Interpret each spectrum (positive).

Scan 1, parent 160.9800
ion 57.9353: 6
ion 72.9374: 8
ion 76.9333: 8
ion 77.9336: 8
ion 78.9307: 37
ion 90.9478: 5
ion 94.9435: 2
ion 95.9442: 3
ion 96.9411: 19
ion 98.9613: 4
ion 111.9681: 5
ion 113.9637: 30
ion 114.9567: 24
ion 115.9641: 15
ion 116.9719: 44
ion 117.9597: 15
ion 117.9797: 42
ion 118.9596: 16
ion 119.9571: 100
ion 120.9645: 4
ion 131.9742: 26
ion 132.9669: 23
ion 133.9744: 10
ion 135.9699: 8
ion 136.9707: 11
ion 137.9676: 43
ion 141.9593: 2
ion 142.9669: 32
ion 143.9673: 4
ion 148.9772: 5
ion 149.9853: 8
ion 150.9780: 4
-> Reads as inorganic or metal-containing ion. Retention time: 11.9 min.

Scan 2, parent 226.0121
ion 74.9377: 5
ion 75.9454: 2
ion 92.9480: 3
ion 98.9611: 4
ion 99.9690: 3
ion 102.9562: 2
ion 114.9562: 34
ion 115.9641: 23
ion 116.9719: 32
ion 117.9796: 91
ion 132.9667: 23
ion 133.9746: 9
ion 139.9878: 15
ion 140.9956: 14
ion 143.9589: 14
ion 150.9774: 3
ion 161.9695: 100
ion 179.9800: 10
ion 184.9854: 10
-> Reads as inorganic or metal-containing ion. Retention time: 11.9 min.

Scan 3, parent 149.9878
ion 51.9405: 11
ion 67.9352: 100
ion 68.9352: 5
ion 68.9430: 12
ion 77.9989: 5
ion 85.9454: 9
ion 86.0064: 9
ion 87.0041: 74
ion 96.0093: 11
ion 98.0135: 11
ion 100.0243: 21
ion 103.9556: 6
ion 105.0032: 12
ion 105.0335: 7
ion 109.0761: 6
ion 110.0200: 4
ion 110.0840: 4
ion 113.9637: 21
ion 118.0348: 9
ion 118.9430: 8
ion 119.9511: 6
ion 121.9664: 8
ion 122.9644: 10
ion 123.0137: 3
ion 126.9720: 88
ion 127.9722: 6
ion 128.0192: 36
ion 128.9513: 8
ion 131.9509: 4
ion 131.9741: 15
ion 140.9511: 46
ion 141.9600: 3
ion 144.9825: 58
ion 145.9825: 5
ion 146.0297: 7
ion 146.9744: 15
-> Reads as inorganic or metal-containing ion. Retention time: 11.9 min.

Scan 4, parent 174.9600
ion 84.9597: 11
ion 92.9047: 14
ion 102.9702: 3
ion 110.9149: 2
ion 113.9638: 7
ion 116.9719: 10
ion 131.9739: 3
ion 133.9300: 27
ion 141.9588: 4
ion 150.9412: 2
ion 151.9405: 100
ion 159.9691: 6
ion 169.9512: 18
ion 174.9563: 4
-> Reads as inorganic or metal-containing ion. Retention time: 11.9 min.

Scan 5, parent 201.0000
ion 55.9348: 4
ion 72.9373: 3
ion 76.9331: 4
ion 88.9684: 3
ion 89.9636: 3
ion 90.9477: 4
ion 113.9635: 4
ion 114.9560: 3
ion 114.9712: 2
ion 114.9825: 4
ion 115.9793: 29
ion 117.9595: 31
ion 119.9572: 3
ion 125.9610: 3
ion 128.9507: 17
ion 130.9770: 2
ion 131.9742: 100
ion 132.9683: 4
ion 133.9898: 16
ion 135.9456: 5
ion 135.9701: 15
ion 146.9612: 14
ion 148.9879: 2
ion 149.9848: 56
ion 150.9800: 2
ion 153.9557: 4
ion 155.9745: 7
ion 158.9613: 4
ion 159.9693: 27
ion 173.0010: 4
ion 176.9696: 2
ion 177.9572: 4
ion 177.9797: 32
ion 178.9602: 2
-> Reads as inorganic or metal-containing ion. Retention time: 11.9 min.

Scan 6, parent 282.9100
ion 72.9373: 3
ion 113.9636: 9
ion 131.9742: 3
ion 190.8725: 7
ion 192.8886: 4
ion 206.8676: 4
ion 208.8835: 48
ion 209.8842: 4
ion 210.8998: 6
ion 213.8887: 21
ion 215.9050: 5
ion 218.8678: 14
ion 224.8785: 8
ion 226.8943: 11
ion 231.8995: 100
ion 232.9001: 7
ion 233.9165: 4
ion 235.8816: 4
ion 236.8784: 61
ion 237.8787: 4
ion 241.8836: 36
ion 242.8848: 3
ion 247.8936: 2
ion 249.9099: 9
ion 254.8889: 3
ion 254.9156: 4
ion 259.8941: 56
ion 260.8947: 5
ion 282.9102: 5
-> Reads as inorganic or metal-containing ion. Retention time: 11.9 min.

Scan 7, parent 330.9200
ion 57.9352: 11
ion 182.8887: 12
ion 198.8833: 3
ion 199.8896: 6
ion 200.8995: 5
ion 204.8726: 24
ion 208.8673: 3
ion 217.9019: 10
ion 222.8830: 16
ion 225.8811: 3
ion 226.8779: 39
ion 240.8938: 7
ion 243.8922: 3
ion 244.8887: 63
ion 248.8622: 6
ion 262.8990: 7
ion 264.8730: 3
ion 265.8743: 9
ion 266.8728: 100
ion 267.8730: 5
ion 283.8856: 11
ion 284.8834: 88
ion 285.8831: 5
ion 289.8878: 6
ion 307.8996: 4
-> Reads as inorganic or metal-containing ion. Retention time: 11.9 min.

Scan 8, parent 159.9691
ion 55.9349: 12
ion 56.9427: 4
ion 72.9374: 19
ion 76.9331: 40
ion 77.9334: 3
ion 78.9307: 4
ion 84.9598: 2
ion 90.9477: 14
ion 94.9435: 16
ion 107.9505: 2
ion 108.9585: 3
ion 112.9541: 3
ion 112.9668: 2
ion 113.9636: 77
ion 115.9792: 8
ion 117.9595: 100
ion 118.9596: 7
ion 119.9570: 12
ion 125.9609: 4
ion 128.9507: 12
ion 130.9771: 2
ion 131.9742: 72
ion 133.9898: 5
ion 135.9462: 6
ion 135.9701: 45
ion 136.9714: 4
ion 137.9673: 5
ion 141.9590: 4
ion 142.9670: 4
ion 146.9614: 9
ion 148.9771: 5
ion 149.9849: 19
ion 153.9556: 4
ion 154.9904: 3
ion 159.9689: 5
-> Reads as inorganic or metal-containing ion. Retention time: 11.9 min.

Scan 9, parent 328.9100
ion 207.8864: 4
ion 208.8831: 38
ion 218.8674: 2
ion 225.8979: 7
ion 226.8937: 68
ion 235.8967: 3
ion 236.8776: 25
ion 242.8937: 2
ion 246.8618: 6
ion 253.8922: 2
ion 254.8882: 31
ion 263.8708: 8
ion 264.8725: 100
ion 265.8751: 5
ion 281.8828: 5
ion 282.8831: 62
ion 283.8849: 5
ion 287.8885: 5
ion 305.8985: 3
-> Reads as inorganic or metal-containing ion. Retention time: 11.9 min.

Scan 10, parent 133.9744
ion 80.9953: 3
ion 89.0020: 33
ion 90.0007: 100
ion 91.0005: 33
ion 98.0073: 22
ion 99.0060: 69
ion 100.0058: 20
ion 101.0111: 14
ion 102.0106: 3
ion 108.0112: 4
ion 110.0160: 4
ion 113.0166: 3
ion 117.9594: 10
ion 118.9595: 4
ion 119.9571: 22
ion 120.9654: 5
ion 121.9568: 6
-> Reads as inorganic or metal-containing ion. This scan alone may not settle the call. Retention time: 11.9 min.

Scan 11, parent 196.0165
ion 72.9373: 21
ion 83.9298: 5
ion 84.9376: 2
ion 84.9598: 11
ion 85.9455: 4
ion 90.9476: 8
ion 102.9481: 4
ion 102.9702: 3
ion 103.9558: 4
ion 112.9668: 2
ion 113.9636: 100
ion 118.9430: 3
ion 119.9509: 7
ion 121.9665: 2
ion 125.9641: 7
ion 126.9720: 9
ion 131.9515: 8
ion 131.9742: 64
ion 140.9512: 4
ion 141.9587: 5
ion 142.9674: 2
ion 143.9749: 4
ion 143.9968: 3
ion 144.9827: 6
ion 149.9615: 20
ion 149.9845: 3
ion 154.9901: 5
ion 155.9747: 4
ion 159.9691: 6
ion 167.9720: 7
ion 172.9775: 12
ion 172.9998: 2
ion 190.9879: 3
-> Reads as inorganic or metal-containing ion. Retention time: 11.9 min.

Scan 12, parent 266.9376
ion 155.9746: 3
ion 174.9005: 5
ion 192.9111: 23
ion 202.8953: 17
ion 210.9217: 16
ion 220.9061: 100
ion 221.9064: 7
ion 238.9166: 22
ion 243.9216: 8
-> Reads as inorganic or metal-containing ion. Retention time: 11.9 min.

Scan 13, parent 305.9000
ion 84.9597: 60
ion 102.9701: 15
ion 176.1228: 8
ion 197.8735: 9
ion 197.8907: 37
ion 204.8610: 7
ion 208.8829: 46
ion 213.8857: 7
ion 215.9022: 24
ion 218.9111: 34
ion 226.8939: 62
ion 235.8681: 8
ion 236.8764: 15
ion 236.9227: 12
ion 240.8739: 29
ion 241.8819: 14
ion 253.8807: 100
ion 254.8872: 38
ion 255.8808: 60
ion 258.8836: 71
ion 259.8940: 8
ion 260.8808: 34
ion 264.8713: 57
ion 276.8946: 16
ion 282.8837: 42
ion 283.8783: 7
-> Reads as inorganic or metal-containing ion. Retention time: 11.9 min.

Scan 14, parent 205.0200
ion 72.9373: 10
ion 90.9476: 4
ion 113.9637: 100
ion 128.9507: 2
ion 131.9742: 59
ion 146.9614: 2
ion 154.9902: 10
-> Reads as inorganic or metal-containing ion. Retention time: 12.0 min.

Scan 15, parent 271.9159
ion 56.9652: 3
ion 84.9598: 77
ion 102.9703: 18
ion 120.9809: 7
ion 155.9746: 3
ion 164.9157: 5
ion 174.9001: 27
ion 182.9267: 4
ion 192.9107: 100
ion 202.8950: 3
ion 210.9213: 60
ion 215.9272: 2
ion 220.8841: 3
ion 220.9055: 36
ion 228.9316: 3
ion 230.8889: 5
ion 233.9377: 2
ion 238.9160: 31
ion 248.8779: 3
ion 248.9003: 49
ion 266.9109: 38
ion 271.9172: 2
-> Reads as inorganic or metal-containing ion. Retention time: 12.0 min.

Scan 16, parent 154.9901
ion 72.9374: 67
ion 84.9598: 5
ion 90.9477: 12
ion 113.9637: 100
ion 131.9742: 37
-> Reads as inorganic or metal-containing ion. Retention time: 12.0 min.

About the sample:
Sample origin: Homo sapiens
MS platform: Q Exactive
Run details: material: saliva; extract: 80% methanol; time: 12:00 h
Project: SEED - Saliva Dataset
MassIVE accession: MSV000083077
